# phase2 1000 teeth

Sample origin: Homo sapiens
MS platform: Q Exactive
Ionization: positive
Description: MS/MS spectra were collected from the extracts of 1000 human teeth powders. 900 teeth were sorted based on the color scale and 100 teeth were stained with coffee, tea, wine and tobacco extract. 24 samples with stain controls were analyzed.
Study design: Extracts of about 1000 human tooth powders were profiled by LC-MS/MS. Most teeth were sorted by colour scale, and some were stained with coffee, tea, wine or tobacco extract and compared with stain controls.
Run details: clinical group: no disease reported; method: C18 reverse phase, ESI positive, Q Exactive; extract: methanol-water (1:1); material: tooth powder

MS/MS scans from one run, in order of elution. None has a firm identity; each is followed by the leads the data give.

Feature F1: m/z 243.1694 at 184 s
81.0697,162 = C6H9+
86.0963,124 = C5H12N+
88.0392,368 = C3H6NO2+
95.0853,157 = C7H11+
97.0646,109 = C6H9O+
98.0962,360 = C6H12N+
101.0594,514 = C5H9O2+
105.0697,116 = C8H9+
107.0852,96 = C8H11+
109.1009,175 = C8H13+
111.0802,135 = C7H11O+
112.0754,160 = C6H10NO+
113.0593,129 = C6H9O2+
121.1007,123 = C9H13+
123.0800,135 = C8H11O+
123.1165,102 = C9H15+
125.0961,104 = C8H13O+
126.0909,135 = C7H12NO+
126.1274,124 = C8H16N+
138.1273,103 = C9H16N+
147.1165,109 = C11H15+
165.0908,170 = C10H13O2+
168.1379,1000 = C10H18NO+
179.0135,97
189.1633,99
193.0854,137
199.1321,247 = C11H19O3+
225.1482,102
Annotation: C12H23N2O3+; most likely C12H22N2O3 as [M+H]+. No structure assigned. A better scan would help confirm this. Estimated probability 0.75.

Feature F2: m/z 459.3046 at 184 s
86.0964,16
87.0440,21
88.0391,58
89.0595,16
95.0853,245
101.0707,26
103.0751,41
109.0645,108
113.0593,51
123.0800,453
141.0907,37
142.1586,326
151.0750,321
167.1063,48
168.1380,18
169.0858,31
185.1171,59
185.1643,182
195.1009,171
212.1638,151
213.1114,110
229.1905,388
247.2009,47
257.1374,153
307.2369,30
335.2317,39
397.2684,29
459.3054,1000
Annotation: Ranked ion formulas (unconfirmed): C23H43N2O7+ (97% of fragment height). If right, neutral C23H42N2O7, [M+H]+. Under C23H43N2O7+: main product ions: 397.2684 C21H37N2O5+, 307.2369 C18H31N2O2+, 257.1374 C13H21O5+, 247.2009 C12H27N2O3+, 229.1905 C12H25N2O2+, 213.1114 C11H17O4+, 212.1638 C12H22NO2+, 195.1009 C11H15O3+, 185.1643 C10H21N2O+, 185.1171 C10H17O3+, 169.0858 C9H13O3+, 167.1063 C10H15O2+, 151.0750 C9H11O2+, 142.1586 C9H20N+, 141.0907 C8H13O2+, 123.0800 C8H11O+, 113.0593 C6H9O2+, 109.0645 C7H9O+, 103.0751 C5H11O2+, 101.0707 C4H9N2O+, 95.0853 C7H11+, 88.0391 C3H6NO2+, 87.0440 C4H7O2+.

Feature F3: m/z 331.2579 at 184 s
113.0594,41 = C6H9O2+
129.0906,1000 = C7H13O2+
142.1586,42 = C9H20N+
147.1012,24
185.1643,202 = C10H21N2O+
212.1639,20
229.1905,33
269.2213,49 = C15H29N2O2+
331.2580,466 = C17H35N2O4+ (precursor)
Annotation: Best ion formula, uncertain: C17H35N2O4+. Estimated probability 0.61.

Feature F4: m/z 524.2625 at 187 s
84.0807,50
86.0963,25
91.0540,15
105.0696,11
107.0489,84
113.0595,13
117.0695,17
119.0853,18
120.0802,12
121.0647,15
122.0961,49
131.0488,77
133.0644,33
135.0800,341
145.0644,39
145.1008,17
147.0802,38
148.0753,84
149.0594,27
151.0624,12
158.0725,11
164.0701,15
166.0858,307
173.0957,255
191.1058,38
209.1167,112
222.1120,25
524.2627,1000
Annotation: Ranked ion formulas (unconfirmed): C30H38NO7+ (100% of fragment height). Under C30H38NO7+: assigned ions: 222.1120 C12H16NO3+, 209.1167 C12H17O3+, 191.1058 C12H15O2+, 173.0957 C12H13O+, 166.0858 C9H12NO2+, 164.0701 C9H10NO2+, 149.0594 C9H9O2+, 148.0753 C9H10NO+, 147.0802 C10H11O+, 145.1008 C11H13+, 145.0644 C10H9O+, 135.0800 C9H11O+, 133.0644 C9H9O+, 131.0488 C9H7O+, 122.0961 C8H12N+, 121.0647 C8H9O+, 119.0853 C9H11+, 117.0695 C9H9+, 107.0489 C7H7O+, 91.0540 C7H7+, 86.0963 C5H12N+, 84.0807 C5H10N+.

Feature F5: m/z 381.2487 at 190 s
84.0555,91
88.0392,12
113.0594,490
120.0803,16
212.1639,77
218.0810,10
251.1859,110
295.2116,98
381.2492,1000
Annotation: Ranked ion formulas (unconfirmed): C19H33N4O4+ (96% of fragment height). If right, neutral C19H32N4O4, [M+H]+. Under C19H33N4O4+: peaks explained: 295.2116 C15H27N4O2+, 251.1859 C13H23N4O+, 212.1639 C12H22NO2+, 113.0594 C6H9O2+, 84.0555 C3H6N3+.

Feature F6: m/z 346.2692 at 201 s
86.0964,28
89.0596,110
98.0962,54 = C6H12N+
107.0856,41 = C8H11+
112.0754,46 = C6H10NO+
113.0594,119 = C6H9O2+
120.0805,30
126.1274,23
133.0855,85
135.0801,228 = C9H11O+
142.1588,54 = C9H20N+
143.1063,46 = C8H15O2+
144.1101,26
168.1380,158 = C10H18NO+
179.1062,100 = C11H15O2+
185.1644,1000 = C10H21N2O+
223.1322,28
247.2010,144 = C12H27N2O3+
255.1692,24
273.1806,28
284.2324,833 = C15H30N3O2+
329.1937,59
346.2721,109 = C17H36N3O4+ (precursor)
Annotation: Best ion formula, uncertain: C17H36N3O4+. Estimated probability 0.51.

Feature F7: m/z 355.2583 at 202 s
79.0543,46 = C6H7+
81.0699,191 = C6H9+
85.0647,100 = C5H9O+
88.0392,52 = C3H6NO2+
89.0596,51
109.0646,332 = C7H9O+
113.0593,26
127.0750,85 = C7H11O2+
142.1588,92 = C9H20N+
153.0907,1000 = C9H13O2+
161.0957,32
168.1380,35
185.1645,370 = C10H21N2O+
187.1115,39
212.1641,245 = C12H22NO2+
229.1907,194 = C12H25N2O2+
293.2215,101 = C17H29N2O2+
355.2586,607 = C19H35N2O4+ (precursor)
Annotation: Best ion formula, uncertain: C19H35N2O4+. Estimated probability 0.70.

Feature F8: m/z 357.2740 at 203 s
83.0855,119 = C6H11+
87.0440,104 = C4H7O2+
88.0392,47 = C3H6NO2+
93.0696,28
99.0439,37
111.0802,85 = C7H11O+
113.0594,73 = C6H9O2+
129.0907,53 = C7H13O2+
142.1588,298 = C9H20N+
155.1063,1000 = C9H15O2+
168.1378,30
185.1644,308 = C10H21N2O+
212.1640,133 = C12H22NO2+
229.1906,297 = C12H25N2O2+
247.2007,33
295.2369,129 = C17H31N2O2+
357.2740,669 = C19H37N2O4+ (precursor)
Annotation: Best ion formula, uncertain: C19H37N2O4+. Estimated probability 0.73.

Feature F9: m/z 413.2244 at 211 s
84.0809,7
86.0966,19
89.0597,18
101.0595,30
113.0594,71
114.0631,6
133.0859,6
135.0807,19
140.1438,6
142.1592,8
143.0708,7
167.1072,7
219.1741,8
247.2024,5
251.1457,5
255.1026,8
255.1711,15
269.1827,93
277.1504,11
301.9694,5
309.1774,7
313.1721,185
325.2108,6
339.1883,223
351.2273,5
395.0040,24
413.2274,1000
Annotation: Small ions: 135.0807 C9H11O+, 113.0594 C6H9O2+, 101.0595 C5H9O2+, 89.0597 C4H9O2+, 86.0966 C5H12N+.

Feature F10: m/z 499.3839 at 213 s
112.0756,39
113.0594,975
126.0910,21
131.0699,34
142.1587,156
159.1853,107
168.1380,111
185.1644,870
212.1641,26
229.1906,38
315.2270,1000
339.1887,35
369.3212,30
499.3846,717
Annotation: Small ions: 168.1380 C10H18NO+, 159.1853 C9H23N2+, 142.1587 C9H20N+, 113.0594 C6H9O2+. Ranked ion formulas (unconfirmed): C26H51N4O5+ (97% of fragment height).

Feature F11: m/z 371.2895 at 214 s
83.0855,240 = C6H11+
87.0439,235 = C4H7O2+
88.0392,64 = C3H6NO2+
97.1010,281 = C7H13+
101.0596,20
107.0853,92 = C8H11+
109.1009,21
113.0594,144 = C6H9O2+
118.0495,25
125.0957,59 = C8H13O+
142.1587,457 = C9H20N+
143.0699,601 = C7H11O3+
143.1063,42 = C8H15O2+
154.0773,95 = C12H10+•
168.1377,35 = C10H18NO+
169.1219,801 = C10H17O2+
185.1644,336 = C10H21N2O+
198.9344,22
211.0963,42
212.1640,178 = C12H22NO2+
216.9454,36
229.1906,530 = C12H25N2O2+
247.2009,75 = C12H27N2O3+
274.9642,19
276.9807,21
309.2526,136 = C18H33N2O2+
371.2897,1000 = C20H39N2O4+ (precursor)
Annotation: Best ion formula, uncertain: C20H39N2O4+. Estimated probability 0.60.

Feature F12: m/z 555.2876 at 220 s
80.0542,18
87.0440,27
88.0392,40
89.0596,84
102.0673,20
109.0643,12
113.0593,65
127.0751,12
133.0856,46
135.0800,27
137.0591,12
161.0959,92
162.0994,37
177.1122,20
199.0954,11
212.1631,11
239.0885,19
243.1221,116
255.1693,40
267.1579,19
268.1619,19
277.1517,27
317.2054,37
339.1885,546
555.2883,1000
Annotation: Small ions: 133.0856 C6H13O3+, 113.0593 C6H9O2+, 89.0596 C4H9O2+, 88.0392 C3H6NO2+. Commonly read as 89.0596 (polyethylene glycol unit), though other structures fit.

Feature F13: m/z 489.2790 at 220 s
81.0699,32
88.0392,38
98.0962,21
109.0646,42 = C7H9O+
113.0594,97 = C6H9O2+
127.0751,139 = C7H11O2+
135.0800,51 = C9H11O+
136.0836,23
137.0595,21
168.1380,147 = C10H18NO+
171.1013,42 = C9H15O3+
185.1644,23
199.0960,1000 = C10H15O4+
209.1168,59 = C12H17O3+
210.1202,53
212.1642,21
229.1906,42 = C12H25N2O2+
255.1696,168 = C13H23N2O3+
273.1801,216 = C13H25N2O4+
317.2064,117 = C15H29N2O5+
Annotation: C23H41N2O9+; most likely C23H40N2O9 as [M+H]+. No structure assigned. Estimated probability 0.78.

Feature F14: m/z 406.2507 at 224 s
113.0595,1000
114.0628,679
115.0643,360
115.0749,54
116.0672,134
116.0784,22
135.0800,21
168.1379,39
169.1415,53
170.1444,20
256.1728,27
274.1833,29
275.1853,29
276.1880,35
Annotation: Small ions: 115.0749 C6H11O2+, 113.0595 C6H9O2+.

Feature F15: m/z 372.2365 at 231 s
87.0439,121 = C4H7O2+
89.0595,993 = C4H9O2+
105.0696,109 = C8H9+
113.0594,228 = C6H9O2+
121.0645,153 = C8H9O+
133.0646,237 = C9H9O+
133.0856,736 = C6H13O3+
133.1005,141 = C10H13+
135.0800,393 = C9H11O+
139.9061,114
154.0773,329 = C12H10+•
155.0807,623
161.0957,968 = C11H13O+
177.1116,65 = C8H17O4+
187.1110,74 = C13H15O+
198.9343,119
199.9378,64
205.1218,363
207.1373,105 = C13H19O2+
216.9451,224
217.9484,103
234.9556,61
249.1479,124
269.1741,79 = C15H25O4+
275.9664,104
276.9810,98
277.9846,166
355.2108,1000 = C19H31O6+
Annotation: Best ion formula, uncertain: C19H34NO6+. Estimated probability 0.82.

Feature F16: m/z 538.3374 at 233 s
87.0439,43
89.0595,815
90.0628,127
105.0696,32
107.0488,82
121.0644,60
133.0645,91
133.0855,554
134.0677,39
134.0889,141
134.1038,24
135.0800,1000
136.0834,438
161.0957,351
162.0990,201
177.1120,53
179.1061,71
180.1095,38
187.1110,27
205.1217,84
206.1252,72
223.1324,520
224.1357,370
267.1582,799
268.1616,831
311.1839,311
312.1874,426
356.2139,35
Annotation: Small ions: 135.0800 C9H11O+, 133.0855 C6H13O3+, 121.0644 C8H9O+, 107.0488 C7H7O+, 89.0595 C4H9O2+. Commonly read as 133.0855 (polyethylene glycol unit), 89.0595 (polyethylene glycol unit), though other structures fit.

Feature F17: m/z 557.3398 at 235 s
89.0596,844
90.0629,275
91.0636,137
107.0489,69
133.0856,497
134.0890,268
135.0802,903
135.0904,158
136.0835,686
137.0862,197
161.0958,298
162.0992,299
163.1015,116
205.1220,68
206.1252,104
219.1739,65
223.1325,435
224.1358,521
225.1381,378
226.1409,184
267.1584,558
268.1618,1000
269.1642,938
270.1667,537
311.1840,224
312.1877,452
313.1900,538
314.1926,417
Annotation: Small ions: 135.0802 C9H11O+, 133.0856 C6H13O3+, 107.0489 C7H7O+, 89.0596 C4H9O2+. Commonly read as 133.0856 (polyethylene glycol unit), 89.0596 (polyethylene glycol unit), though other structures fit.

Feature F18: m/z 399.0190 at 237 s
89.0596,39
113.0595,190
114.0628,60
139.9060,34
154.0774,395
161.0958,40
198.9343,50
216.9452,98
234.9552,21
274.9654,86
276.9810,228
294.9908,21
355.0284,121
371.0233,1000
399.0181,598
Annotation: Losses from the precursor: CO to 371.0233, CO2 to 355.0284. Small ions: 113.0595 C6H9O2+.

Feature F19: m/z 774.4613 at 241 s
87.0439,218 = C4H7O2+
89.0595,1000 = C4H9O2+
107.0489,44 = C7H7O+
121.0645,172 = C8H9O+
131.0700,99 = C6H11O3+
133.0646,128 = C9H9O+
133.0856,698 = C6H13O3+
135.0800,438 = C9H11O+
147.0801,39
159.0802,40 = C11H11O+
161.0957,714 = C11H13O+
163.1113,68 = C11H15O+
165.0907,46 = C10H13O2+
175.0961,40
177.1119,165 = C8H17O4+
179.1062,96 = C11H15O2+
187.1112,133 = C13H15O+
205.1218,329 = C13H17O2+
207.1374,82 = C13H19O2+
223.1325,171 = C13H19O3+
231.1374,45 = C15H19O2+
249.1479,128 = C15H21O3+
267.1582,156 = C15H23O4+
293.1737,50 = C17H25O4+
311.1841,354 = C17H27O5+
355.2108,349 = C19H31O6+
399.2368,200 = C21H35O7+
443.2628,95 = C23H39O8+
Annotation: [M+NH4]+ of C39H64O14; a weak lead is CC(C)(c1ccc(OCCOCCOCCOCCOCCOCCO)cc1)c1ccc(OCCOCCOCCOCCOCCOCCO)cc1 or something close to it. Estimated probability 0.50.
Chance of each structure for C39H64O14 [M+NH4]+: 0.12 CC(C)(c1ccc(OCCOCCOCCOCCOCCOCCO)cc1)c1ccc(OCCOCCOCCOCCOCCOCCO)cc1; 0.88 something else
